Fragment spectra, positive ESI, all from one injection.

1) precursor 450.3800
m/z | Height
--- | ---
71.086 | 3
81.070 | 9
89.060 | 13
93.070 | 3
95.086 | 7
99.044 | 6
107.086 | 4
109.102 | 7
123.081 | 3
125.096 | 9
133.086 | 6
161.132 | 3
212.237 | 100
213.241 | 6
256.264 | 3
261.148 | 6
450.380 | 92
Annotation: Tentative composition C24H52NO6+. A better scan would help confirm this. RT 282 s.
Structure candidates for C24H51NO6 [M+H]+, most likely first: CCCCCCCCCCCCN(CCOCCOCCO)CCOCCOCCO, p=0.09 | CCCCCCCCCCCCN(CCOCCO)CCOCCOCCOCCO (in silico), p=0.08 | none of these, p=0.83

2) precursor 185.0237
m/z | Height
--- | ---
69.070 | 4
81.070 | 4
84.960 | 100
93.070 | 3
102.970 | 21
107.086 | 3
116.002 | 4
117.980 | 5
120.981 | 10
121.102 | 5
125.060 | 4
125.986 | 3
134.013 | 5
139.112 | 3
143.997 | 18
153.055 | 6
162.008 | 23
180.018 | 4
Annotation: Reads as calcium adduct ion (CaC5H9N2O3+). RT 283 s.

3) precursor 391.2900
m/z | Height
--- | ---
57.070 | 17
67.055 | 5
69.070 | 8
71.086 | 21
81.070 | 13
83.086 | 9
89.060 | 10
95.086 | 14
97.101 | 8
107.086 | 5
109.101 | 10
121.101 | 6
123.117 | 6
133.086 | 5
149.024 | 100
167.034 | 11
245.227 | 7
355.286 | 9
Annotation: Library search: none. No confident formula. Small ions: 109.101 C8H13+, 95.086 C7H11+, 89.060 C4H9O2+, 83.086 C6H11+, 81.070 C6H9+, 71.086 C5H11+, 69.070 C5H9+, 57.070 C4H9+. RT 285 s.

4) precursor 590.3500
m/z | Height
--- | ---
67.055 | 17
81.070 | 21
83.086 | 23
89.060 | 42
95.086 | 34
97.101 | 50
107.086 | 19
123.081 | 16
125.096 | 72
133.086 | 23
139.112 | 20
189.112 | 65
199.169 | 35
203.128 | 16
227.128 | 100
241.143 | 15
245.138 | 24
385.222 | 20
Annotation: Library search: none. No confident formula. Small ions: 133.086 C6H13O3+, 107.086 C8H11+, 97.101 C7H13+, 95.086 C7H11+, 89.060 C4H9O2+, 83.086 C6H11+, 81.070 C6H9+, 67.055 C5H7+. Possible markers: 133.086 (polyethylene glycol unit), 89.060 (polyethylene glycol unit). RT 293 s.

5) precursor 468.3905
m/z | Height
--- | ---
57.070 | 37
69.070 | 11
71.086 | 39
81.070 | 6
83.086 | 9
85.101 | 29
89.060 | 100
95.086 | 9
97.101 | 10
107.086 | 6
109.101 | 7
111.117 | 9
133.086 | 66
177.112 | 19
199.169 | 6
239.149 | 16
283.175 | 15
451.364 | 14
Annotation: Main product ions: 239.149 C10H23O6+, 85.101 C6H13+, 71.086 C5H11+, 57.070 C4H9+. [M+NH4]+ of C24H50O7; a weak lead is Hexaethylene glycol monododecyl ether, CCCCCCCCCCCCOCCOCCOCCOCCOCCOCCO or something close to it. RT 303 s.
Structure candidates for C24H50O7 [M+NH4]+, most likely first: Hexaethylene glycol monododecyl ether, CCCCCCCCCCCCOCCOCCOCCOCCOCCOCCO, p=0.56 | none of these, p=0.44

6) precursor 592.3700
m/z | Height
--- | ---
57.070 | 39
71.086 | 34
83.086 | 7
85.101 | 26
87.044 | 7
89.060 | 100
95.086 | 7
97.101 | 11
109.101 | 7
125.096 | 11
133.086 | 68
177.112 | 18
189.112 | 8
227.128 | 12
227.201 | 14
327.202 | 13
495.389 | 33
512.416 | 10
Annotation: Fragment formulas: 495.389 C26H55O8+, 133.086 C6H13O3+, 89.060 C4H9O2+, 85.101 C6H13+, 71.086 C5H11+, 57.070 C4H9+. [M+NH4]+ of C26H54O11S; a weak lead is CCCCCCCCCCCCOCCOCCOCCOCCOCCOCCOCCOS(=O)(=O)O or something close to it. RT 305 s.
Structure candidates for C26H54O11S [M+NH4]+, most likely first: CCCCCCCCCCCCOCCOCCOCCOCCOCCOCCOCCOS(=O)(=O)O, p=0.61 | none of these, p=0.39

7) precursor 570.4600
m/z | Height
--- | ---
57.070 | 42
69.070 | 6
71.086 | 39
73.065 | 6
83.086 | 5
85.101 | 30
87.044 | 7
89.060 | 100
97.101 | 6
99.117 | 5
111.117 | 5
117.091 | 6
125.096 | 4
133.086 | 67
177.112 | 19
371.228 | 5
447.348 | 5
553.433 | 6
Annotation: Fragments: 133.086 C6H13O3+, 89.060 C4H9O2+, 71.086 C5H11+, 57.070 C4H9+. [M+NH4]+ of C29H60O9; a weak lead is CCCCCCCCCCCCCOCCOCCOCCOCCOCCOCCOCCOCCO or something close to it. Class: Organooxygen compounds. RT 312 s.
Structure candidates for C29H60O9 [M+NH4]+, most likely first: CCCCCCCCCCCCCOCCOCCOCCOCCOCCOCCOCCOCCO, p=0.41 | CC(C)CCCCCCCCCCOCCOCCOCCOCCOCCOCCOCCOCCO, p=0.10 | none of these, p=0.49

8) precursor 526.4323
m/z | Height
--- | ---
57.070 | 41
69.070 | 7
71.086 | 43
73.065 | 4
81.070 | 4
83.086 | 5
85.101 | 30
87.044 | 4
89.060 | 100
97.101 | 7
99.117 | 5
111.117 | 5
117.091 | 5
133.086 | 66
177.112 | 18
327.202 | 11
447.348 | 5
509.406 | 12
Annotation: Main product ions: 509.406 C27H57O8+, 327.202 C14H31O8+, 97.101 C7H13+, 85.101 C6H13+, 71.086 C5H11+, 57.070 C4H9+. [M+NH4]+ of C27H56O8; a weak lead is CCCCCCCCCCCCCOCCOCCOCCOCCOCCOCCOCCO or something close to it. RT 313 s.
Structure candidates for C27H56O8 [M+NH4]+, most likely first: CCCCCCCCCCCCCOCCOCCOCCOCCOCCOCCOCCO, p=0.68 | CC(C)CCCCCCCCCCOCCOCCOCCOCCOCCOCCOCCO, p=0.04 | none of these, p=0.28

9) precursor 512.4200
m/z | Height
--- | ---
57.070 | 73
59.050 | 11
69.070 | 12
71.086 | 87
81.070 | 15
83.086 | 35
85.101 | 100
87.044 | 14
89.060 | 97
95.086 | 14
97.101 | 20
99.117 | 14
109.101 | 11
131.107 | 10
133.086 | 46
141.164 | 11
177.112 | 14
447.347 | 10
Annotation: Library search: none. No confident formula. Small ions: 97.101 C7H13+, 89.060 C4H9O2+, 87.044 C4H7O2+, 85.101 C6H13+, 83.086 C6H11+, 81.070 C6H9+, 71.086 C5H11+, 57.070 C4H9+. Possible markers: 89.060 (polyethylene glycol unit). RT 318 s.

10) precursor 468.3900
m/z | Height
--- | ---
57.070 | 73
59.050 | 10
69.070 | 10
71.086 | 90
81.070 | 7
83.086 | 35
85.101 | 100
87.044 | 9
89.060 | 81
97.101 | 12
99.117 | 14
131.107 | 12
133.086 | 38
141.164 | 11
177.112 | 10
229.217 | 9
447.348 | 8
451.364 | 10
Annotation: Fragments: 85.101 C6H13+, 83.086 C6H11+, 71.086 C5H11+, 57.070 C4H9+. [M+NH4]+ of C24H50O7; a weak lead is Hexaethylene glycol monododecyl ether, CCCCCCCCCCCCOCCOCCOCCOCCOCCOCCO or something close to it. Class: Organooxygen compounds. RT 319 s.
Structure candidates for C24H50O7 [M+NH4]+, most likely first: Hexaethylene glycol monododecyl ether, CCCCCCCCCCCCOCCOCCOCCOCCOCCOCCO, p=0.54 | none of these, p=0.46

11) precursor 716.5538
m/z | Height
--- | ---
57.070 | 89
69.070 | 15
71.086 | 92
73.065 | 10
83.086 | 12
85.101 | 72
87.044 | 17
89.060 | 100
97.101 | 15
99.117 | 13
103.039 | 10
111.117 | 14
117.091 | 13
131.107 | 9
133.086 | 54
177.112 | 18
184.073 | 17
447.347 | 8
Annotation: Assigned ions: 89.060 C4H9O2+, 85.101 C6H13+, 71.086 C5H11+, 57.070 C4H9+. [M+NH4]+ of C36H74O12; a weak lead is CCCCCCCCCCCCCCOCCOCCOCCOCCOCCOCCOCCOCCOCCOCCOCCO or something close to it. RT 330 s.
Structure candidates for C36H74O12 [M+NH4]+, most likely first: CCCCCCCCCCCCCCOCCOCCOCCOCCOCCOCCOCCOCCOCCOCCOCCO, p=0.54 | none of these, p=0.46

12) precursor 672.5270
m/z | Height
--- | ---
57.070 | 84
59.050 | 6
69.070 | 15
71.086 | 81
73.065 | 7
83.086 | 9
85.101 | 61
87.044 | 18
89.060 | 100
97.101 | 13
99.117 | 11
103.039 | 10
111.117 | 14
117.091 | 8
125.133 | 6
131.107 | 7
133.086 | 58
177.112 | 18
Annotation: Fragments: 89.060 C4H9O2+, 85.101 C6H13+, 71.086 C5H11+, 57.070 C4H9+. [M+NH4]+ of C34H70O11; a weak lead is CCCCCCCCCCCCCCOCCOCCOCCOCCOCCOCCOCCOCCOCCOCCO or something close to it. Class: Organooxygen compounds. RT 332 s.
Structure candidates for C34H70O11 [M+NH4]+, most likely first: CCCCCCCCCCCCCCOCCOCCOCCOCCOCCOCCOCCOCCOCCOCCO, p=0.58 | none of these, p=0.42

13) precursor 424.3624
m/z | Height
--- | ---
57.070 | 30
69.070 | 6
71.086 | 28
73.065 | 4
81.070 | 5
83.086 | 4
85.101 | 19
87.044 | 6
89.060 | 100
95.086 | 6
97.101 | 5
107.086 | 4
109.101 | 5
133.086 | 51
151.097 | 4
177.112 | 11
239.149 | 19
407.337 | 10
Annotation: Fragments: 71.086 C5H11+, 57.070 C4H9+. [M+NH4]+ of C22H46O6; a weak lead is Laureth-5, CCCCCCCCCCCCOCCOCCOCCOCCOCCO or something close to it. Class: Organooxygen compounds. RT 332 s.
Structure candidates for C22H46O6 [M+NH4]+, most likely first: Laureth-5, CCCCCCCCCCCCOCCOCCOCCOCCOCCO, p=0.68 | CCCCCC(C)CCCCCOCCOCCOCCOCCOCCO, p=0.07 | CCCCCCCCC(C)CCOCCOCCOCCOCCOCCO, p=0.06 | CCCCCCC(C)CCCCOCCOCCOCCOCCOCCO, p=0.03 | none of these, p=0.16

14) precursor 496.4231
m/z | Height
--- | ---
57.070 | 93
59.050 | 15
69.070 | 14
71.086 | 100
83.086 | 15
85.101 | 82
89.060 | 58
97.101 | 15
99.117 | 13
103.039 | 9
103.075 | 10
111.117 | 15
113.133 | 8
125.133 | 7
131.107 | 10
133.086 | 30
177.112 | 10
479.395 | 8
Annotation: Fragment formulas: 85.101 C6H13+, 83.086 C6H11+, 71.086 C5H11+, 57.070 C4H9+. C26H58NO7+; most likely C26H54O7 as [M+NH4]+. No structure assigned. RT 334 s.
Structure candidates for C26H54O7 [M+NH4]+, most likely first: 3,6,9,12,15,18-Hexaoxadotriacontan-1-ol, CCCCCCCCCCCCCCOCCOCCOCCOCCOCCOCCO, p=0.06 | CCCCCCCCCCCCCOCCOCCOCCOCCOCCOCCOC, p=0.04 | none of these, p=0.90

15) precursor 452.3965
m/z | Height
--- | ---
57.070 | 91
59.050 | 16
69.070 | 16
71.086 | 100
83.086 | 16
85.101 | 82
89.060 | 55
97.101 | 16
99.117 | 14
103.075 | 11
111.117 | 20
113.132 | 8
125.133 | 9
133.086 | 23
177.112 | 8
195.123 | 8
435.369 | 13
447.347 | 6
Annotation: Main product ions: 111.117 C8H15+, 85.101 C6H13+, 71.086 C5H11+, 57.070 C4H9+. [M+NH4]+ of C24H50O6; a weak lead is CCCCCCCCCCCCCCOCCOCCOCCOCCOCCO or something close to it. RT 335 s.
Structure candidates for C24H50O6 [M+NH4]+, most likely first: CCCCCCCCCCCCCCOCCOCCOCCOCCOCCO, p=0.35 | none of these, p=0.65

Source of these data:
Species: Homo sapiens
Acquired on: Q Exactive
Preparation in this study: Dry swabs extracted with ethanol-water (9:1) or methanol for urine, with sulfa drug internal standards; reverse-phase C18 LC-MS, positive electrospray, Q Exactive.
Extract: ethanol-water (9:1)
Clinical group: healthy
Material: arm skin
Method: C18 positive ESI, Q Exactive
Dataset: Amerindians UrbanizationGradient
Accession: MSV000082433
